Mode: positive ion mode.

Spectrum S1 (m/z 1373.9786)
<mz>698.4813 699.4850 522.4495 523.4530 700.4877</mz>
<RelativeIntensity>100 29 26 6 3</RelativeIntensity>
Ion formula C72H138N2NaO20+; adduct and structure open. This ion alone may not settle the call. Much of the strong signal is not assigned to this ion. Retention 778 s.

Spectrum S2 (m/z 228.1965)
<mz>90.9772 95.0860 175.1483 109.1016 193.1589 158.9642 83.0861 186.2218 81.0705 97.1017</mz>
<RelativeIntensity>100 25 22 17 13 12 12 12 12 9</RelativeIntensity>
Precursor loses H2O + NH3 to 193.1589. Ion formula C13H26NO2+; adduct and structure open. Retention 779 s.

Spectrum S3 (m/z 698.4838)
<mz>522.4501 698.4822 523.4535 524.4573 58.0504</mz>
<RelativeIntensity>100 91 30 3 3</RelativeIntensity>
Precursor loses C6H8O6 to 522.4501. Ion C36H69NNaO10+, likely [M+Na]+ of C36H69NO10; structure open. This ion alone may not settle the call. Confidence 0.90. Retention 782 s.

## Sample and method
Listed for the study as a whole: Synechococcus, environmental samples
MS platform: Q Exactive HF-X
Preparation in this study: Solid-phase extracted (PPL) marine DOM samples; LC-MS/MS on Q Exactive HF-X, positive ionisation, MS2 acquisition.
Method: positive mode, MS2, Q Exactive HF-X
Study: DOM Interlab-LCMS 2021 - lab 18
Tags: DOM, Interlab LCMS
